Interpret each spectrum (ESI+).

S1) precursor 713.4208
major at m/z 216.123 [C10H18NO4+].
moderate at m/z 713.421 [C36H61N2O12+ precursor], 298.200 [C16H28NO4+], 84.081 [C5H10N+], 123.117 [C9H15+], 159.065 [C7H11O4+].
minor at m/z 499.301 [C25H43N2O8+], 81.070 [C6H9+], 115.039 [C5H7O3+], 102.091 [C5H12NO+], 285.180 [C14H25N2O4+], 166.159 [C11H20N+], 202.107 [C9H16NO4+], 99.044 [C5H7O2+], 242.138 [C12H20NO4+], 110.096, 324.216, 136.076.
What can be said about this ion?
Tentative composition C36H61N2O12+. Observed at 147 s.

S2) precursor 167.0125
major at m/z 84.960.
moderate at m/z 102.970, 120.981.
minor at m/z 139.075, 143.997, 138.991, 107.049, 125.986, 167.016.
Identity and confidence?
Reads as inorganic or metal-containing ion. Observed at 149 s.

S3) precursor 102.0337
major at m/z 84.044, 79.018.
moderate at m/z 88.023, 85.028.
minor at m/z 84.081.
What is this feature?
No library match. Formula: undetermined. Observed at 151 s.

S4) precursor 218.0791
major at m/z 218.080 [C12H12NO3+ precursor].
minor at m/z 172.075 [C11H10NO+ (CH2O2 lost)], 176.070 [C10H10NO2+ (C2H2O lost)], 200.070 [C12H10NO2+ (H2O lost)], 150.054 [C8H8NO2+ (C4H4O lost)], 168.065 [C8H10NO3+ (C4H2 lost)], 140.070, 190.085 [C11H12NO2+ (CO lost)], 162.090 [C10H12NO+ (C2O2 lost)], 200.106, 183.137, 94.029 [C5H4NO+ (C7H8O2 lost)], 107.049 [C7H7O+ (C5H5NO2 lost)], 182.067, 175.098, 121.065 [C8H9O+ (C4H3NO2 lost)], 150.007, 123.116, 89.080, 76.093.
What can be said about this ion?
Tentative composition C12H12NO3+. Observed at 152 s.

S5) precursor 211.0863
major at m/z 211.086 [C13H11N2O+ precursor].
minor at m/z 193.075 [C13H9N2+ (H2O lost)], 98.060, 151.075, 149.059, 86.096, 184.076 [C12H10NO+ (HCN lost)], 142.061, 105.033 [C7H5O+ (C6H6N2 lost)], 194.096, 183.088, 123.116, 196.100, 192.066.
Annotation?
Ion C13H11N2O+, likely [M+H]+ of C13H10N2O; structure open. Observed at 157 s.
Chance of each structure for C13H10N2O [M+H]+: 1-acetyl beta carboline, CC(=O)c1nccc2c1[nH]c1ccccc12, p=13%; something else, p=87%

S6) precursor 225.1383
major at m/z 225.138 [C15H17N2+ precursor].
moderate at m/z 169.076 [C11H9N2+ (C4H8 lost)].
minor at m/z 112.075, 179.059, 207.055, 140.070, 160.986, 196.099.
Which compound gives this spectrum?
Ion C15H17N2+, likely [M+H]+ of C15H16N2; structure open. Observed at 158 s.

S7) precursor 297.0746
major at m/z 297.075 [C17H13O5+ precursor].
moderate at m/z 269.080 [C16H13O4+ (CO lost)].
minor at m/z 137.023 [C7H5O3+ (C10H8O2 lost)], 187.039 [C11H7O3+ (C6H6O2 lost)], 282.135, 251.070 [C16H11O3+ (CH2O2 lost)], 223.075 [C15H11O2+ (C2H2O3 lost)], 282.052 [C16H10O5+•], 233.059 [C16H9O2+ (CH2O2 + H2O lost)], 279.063, 250.938, 232.927, 205.064 [C15H9O+ (C2H4O4 lost)], 133.028 [C8H5O2+ (C9H8O3 lost)], 81.034 [C5H5O+], 261.053 [C17H9O3+ (2 H2O lost)], 123.044 [C7H7O2+ (C10H6O3 lost)], 188.046, 269.126, 264.040, 267.113, 135.043.
What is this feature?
Tentative composition C17H13O5+. Observed at 160 s.

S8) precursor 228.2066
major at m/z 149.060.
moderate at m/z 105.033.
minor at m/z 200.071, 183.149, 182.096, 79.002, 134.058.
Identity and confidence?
Tentative composition C12H26N3O+. A better scan would help confirm this. Observed at 164 s.

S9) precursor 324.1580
major at m/z 324.158 [C20H22NO3+ precursor].
minor at m/z 174.055 [C10H8NO2+ (C10H14O lost)], 146.060 [C9H8NO+ (C11H14O2 lost)], 282.111 [C17H16NO3+ (C3H6 lost)], 306.112, 160.075 [C10H10NO+ (C10H12O2 lost)], 131.073.
Annotation?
Tentative composition C20H22NO3+. Observed at 169 s.

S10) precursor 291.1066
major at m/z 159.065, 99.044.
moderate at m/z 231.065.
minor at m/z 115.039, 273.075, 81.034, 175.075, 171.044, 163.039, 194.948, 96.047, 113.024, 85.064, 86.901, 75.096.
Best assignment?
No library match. Formula: undetermined. Losses from the precursor: C5H8O4 to 159.065. By mass alone: 115.039 C5H7O3+, 99.044 C5H7O2+, 81.034 C5H5O+. Observed at 170 s.

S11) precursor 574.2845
major at m/z 159.065 [C7H11O4+], 216.123 [C10H18NO4+], 360.165 [C16H26NO8+].
moderate at m/z 574.286 [C27H44NO12+ precursor], 123.117 [C9H15+], 99.044 [C5H7O2+], 81.070 [C6H9+], 84.081 [C5H10N+].
minor at m/z 115.039 [C5H7O3+], 102.091 [C5H12NO+], 320.133 [C13H22NO8+], 242.139, 386.179, 145.049, 176.092, 95.085, 298.201.
Which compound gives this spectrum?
Tentative composition C27H44NO12+. Observed at 174 s.

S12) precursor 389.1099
major at m/z 389.110 [C20H18N2NaO5+ precursor].
moderate at m/z 227.079 [C11H12N2NaO2+ (C9H6O3 lost)].
minor at m/z 210.052 [C11H9NNaO2+ (C9H9NO3 lost)], 181.074 [C10H10N2Na+], 182.057 [C10H9NNaO+], 96.005 [C2H3NNaO2+], 185.020, 163.039 [C9H7O3+], 343.147, 144.081.
Which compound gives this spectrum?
[M+Na]+ of C20H18N2O5; best candidate, uncertain: N-Caffeoyltryptophan, O=C(C=Cc1ccc(O)c(O)c1)NC(Cc1c[nH]c2ccccc12)C(=O)O. Another ion of the same compound would help confirm this. Observed at 174 s.

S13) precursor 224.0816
major at m/z 207.055 [C13H7N2O+ (NH3 lost)], 224.082 [C13H10N3O+ precursor].
moderate at m/z 179.060 [C12H7N2+ (CH3NO lost)].
minor at m/z 197.071 [C12H9N2O+ (HCN lost)], 159.969, 141.958, 113.963.
What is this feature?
Likely phenazine-1-carboxamide, NC(=O)c1cccc2nc3ccccc3nc12 (C13H9N3O, [M+H]+). Class: Diazanaphthalenes. Observed at 177 s.
Chance of each structure for C13H9N3O [M+H]+: phenazine-1-carboxamide, NC(=O)c1cccc2nc3ccccc3nc12, p=86%; something else, p=14%

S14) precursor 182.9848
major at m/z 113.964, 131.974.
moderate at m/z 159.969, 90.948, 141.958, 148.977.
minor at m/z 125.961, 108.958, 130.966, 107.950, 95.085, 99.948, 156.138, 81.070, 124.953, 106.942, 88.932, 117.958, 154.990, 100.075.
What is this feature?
Reads as inorganic or metal-containing ion. Observed at 179 s.

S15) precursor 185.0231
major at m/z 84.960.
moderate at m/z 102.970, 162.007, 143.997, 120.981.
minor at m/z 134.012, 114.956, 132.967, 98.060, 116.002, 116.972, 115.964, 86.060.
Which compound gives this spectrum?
Likely calcium adduct ion: CaC5H9N2O3+. Observed at 181 s.

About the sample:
Organism: Homo sapiens
Mass spectrometer: Q Exactive
Material: tooth powder
Method: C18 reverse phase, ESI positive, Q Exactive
Extract: methanol-water (1:1)
Clinical group: no disease reported
Study: phase2 1000 teeth
Tags: Teeth, Stains
Accession: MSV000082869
